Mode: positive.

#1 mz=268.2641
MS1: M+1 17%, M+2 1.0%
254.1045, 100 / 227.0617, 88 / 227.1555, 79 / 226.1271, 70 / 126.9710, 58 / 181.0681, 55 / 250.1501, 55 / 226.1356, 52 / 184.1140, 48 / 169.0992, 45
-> Tentative composition C17H34NO+. Possibly formed in the source. Much of the strong signal is not assigned to this ion. Elutes at 478 s. CE 15.

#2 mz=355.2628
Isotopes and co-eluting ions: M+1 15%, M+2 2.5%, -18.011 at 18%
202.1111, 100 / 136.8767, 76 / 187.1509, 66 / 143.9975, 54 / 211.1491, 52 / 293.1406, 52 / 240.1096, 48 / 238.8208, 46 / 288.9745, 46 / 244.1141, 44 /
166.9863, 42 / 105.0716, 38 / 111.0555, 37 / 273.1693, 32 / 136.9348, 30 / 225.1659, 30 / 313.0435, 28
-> Composition C24H35O2+; not identified further. A better scan would help confirm this. Much of the strong signal is not assigned to this ion. Elutes at 466 s. CE 15.

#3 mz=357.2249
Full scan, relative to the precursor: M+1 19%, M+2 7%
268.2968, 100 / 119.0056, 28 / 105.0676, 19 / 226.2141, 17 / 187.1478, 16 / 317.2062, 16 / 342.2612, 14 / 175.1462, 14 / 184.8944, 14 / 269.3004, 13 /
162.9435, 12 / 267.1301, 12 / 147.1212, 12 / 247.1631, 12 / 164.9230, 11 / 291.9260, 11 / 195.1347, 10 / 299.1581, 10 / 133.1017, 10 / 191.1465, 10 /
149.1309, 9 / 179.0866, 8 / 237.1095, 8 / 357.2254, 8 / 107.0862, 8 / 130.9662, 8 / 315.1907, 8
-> Low-mass fragments fit 133.1017 C10H13+, 107.0862 C8H11+. No formula scored well. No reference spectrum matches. Elutes at 511 s. CE 15.

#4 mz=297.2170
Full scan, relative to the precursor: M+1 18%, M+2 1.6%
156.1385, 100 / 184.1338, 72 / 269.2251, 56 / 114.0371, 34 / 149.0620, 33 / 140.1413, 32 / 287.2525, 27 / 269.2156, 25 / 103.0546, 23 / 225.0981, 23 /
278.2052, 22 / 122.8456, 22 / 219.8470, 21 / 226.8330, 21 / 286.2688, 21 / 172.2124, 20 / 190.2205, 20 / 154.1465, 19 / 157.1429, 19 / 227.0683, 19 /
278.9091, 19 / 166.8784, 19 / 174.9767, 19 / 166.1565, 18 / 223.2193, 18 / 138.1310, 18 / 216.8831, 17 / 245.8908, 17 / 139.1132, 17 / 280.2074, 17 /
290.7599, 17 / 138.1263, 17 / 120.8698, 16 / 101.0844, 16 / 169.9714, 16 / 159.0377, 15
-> Tentative composition C16H29N2O3+. Much of the strong signal is not assigned to this ion. Elutes at 464 s. CE 15.

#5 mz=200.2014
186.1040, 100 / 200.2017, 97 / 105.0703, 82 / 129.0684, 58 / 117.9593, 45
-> Tentative composition C12H26NO+. A better scan would help confirm this. Much of the strong signal is not assigned to this ion. The spectrum may be mixed. Elutes at 499 s. CE 15.

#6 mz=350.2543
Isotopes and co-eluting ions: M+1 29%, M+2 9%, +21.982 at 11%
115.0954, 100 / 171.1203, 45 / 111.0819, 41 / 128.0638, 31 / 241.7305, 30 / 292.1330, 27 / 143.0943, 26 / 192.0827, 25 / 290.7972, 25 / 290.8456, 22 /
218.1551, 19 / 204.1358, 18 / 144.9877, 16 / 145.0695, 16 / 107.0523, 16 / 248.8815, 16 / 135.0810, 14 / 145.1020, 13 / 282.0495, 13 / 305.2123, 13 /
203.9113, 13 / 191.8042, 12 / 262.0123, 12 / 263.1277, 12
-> Low-mass fragments fit 145.1020 C11H13+, 111.0819 C7H11O+. No formula scored well. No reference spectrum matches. Elutes at 465 s. CE 15.

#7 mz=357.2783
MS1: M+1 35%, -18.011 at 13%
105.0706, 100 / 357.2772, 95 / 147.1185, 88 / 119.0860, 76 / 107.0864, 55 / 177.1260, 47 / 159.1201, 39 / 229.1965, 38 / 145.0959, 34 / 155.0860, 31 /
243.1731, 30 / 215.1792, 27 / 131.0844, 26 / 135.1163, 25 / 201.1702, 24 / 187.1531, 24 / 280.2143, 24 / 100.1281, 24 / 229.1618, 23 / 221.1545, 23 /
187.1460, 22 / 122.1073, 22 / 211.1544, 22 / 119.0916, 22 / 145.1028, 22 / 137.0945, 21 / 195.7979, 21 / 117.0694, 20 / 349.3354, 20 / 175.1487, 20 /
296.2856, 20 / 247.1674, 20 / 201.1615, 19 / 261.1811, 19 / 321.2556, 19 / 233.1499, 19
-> Tentative composition C24H37O2+. Elutes at 484 s. CE 15.

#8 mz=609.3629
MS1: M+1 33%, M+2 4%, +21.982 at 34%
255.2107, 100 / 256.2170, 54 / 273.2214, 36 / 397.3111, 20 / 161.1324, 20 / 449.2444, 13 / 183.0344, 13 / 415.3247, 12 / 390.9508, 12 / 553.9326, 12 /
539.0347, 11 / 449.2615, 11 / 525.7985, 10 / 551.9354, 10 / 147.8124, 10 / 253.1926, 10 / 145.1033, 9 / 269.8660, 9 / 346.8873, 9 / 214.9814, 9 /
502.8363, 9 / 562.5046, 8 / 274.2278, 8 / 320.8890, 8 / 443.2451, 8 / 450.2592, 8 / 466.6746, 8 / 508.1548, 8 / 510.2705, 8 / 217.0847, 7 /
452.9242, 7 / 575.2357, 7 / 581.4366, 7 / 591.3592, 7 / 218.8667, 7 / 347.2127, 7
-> Tentative composition C33H53O10+. Estimated probability 0.84. Elutes at 473 s. CE 15.
Assigned peaks: 415.3247 C27H43O3+; 397.3111 C27H41O2+; 273.2214 C19H29O+; 255.2107 C19H27+; 217.0847 C13H13O3+; 161.1324 C12H17+

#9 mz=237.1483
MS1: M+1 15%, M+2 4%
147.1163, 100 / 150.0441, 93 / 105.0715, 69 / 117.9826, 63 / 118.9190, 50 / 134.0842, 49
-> Tentative composition C14H21O3+. Much of the strong signal is not assigned to this ion. Elutes at 503 s. CE 15.

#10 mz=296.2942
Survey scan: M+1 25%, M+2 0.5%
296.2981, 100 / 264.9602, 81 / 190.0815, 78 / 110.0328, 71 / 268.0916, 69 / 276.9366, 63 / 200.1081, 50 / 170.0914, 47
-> Tentative composition C19H38NO+. Possibly formed in the source. Much of the strong signal is not assigned to this ion. Elutes at 509 s. CE 15.

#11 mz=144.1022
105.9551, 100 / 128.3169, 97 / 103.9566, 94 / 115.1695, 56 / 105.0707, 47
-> Tentative composition C7H14NO2+. Much of the strong signal is not assigned to this ion. The spectrum may be mixed. Elutes at 507 s. CE 15.

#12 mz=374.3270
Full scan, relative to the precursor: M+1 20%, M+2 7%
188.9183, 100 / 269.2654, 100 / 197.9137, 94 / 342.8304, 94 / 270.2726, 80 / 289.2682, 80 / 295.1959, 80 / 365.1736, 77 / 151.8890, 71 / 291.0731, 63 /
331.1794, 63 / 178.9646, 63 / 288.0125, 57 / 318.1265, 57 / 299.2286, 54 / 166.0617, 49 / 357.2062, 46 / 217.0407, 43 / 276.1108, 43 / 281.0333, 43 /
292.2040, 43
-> Tentative composition C21H44NO4+. A better scan would help confirm this. Much of the strong signal is not assigned to this ion. Elutes at 475 s. CE 15.

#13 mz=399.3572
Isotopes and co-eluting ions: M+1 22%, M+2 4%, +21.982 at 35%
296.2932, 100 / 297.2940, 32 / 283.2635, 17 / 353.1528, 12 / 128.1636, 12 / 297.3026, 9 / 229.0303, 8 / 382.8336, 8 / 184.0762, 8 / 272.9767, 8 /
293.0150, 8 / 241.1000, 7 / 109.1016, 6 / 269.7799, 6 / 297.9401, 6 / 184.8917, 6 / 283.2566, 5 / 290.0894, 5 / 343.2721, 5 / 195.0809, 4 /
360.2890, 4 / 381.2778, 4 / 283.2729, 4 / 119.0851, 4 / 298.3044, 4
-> Likely formula C23H46N2O3 ([M+H]+, ion C23H47N2O3+). Estimated probability 0.79. Elutes at 510 s. CE 15.
Assigned peaks: 296.2932 C19H38NO+; 283.2729 C17H35N2O+; 283.2635 C18H35O2+; 119.0851 C9H11+; 109.1016 C8H13+
Structure candidates for C23H46N2O3 [M+H]+, most likely first: pendecamaine, CCCCCCCCCCCCCCCC(=O)NCCC[N+](C)(C)CC(=O)[O-], p=0.49; not listed, p=0.51

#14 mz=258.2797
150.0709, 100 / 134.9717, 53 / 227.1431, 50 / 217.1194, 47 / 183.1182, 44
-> Tentative composition C16H36NO+. A better scan would help confirm this. Much of the strong signal is not assigned to this ion. The spectrum may be mixed. Elutes at 479 s. CE 15.

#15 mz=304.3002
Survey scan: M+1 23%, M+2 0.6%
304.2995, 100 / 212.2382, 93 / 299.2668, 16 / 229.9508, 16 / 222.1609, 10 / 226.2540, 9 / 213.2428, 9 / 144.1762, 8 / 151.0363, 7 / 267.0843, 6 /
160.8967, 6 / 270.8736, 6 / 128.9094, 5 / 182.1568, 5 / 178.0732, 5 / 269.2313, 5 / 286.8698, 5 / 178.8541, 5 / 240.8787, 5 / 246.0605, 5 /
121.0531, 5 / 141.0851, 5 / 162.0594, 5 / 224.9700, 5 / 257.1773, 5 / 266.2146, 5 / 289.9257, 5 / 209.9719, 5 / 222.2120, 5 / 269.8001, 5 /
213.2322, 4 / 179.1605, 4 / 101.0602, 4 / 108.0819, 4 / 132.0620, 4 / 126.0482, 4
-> [M]+ of C21H38N; a weak lead is Benzododecinium, CCCCCCCCCCCC[N+](C)(C)Cc1ccccc1 or something close to it. Likely class: Benzene and substituted derivatives. Estimated probability 0.57. Elutes at 472 s. CE 15.
Assigned peaks: 304.2995 C21H38N+ (precursor); 226.2540 C15H32N+; 212.2382 C14H30N+; 144.1762 C9H22N+; 108.0819 C7H10N+
Structure candidates for C21H38N [M]+, most likely first: Benzododecinium, CCCCCCCCCCCC[N+](C)(C)Cc1ccccc1, p=0.57; not listed, p=0.43

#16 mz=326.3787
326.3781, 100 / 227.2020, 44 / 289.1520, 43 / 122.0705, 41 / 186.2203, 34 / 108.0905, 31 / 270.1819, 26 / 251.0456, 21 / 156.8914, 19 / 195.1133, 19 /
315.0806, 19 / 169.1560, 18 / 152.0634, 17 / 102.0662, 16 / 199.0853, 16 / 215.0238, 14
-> Tentative composition C22H48N+. A better scan would help confirm this. Much of the strong signal is not assigned to this ion. The spectrum may be mixed. Elutes at 507 s. CE 15.

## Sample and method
Acquired on: Waters SYNAPT G2-S
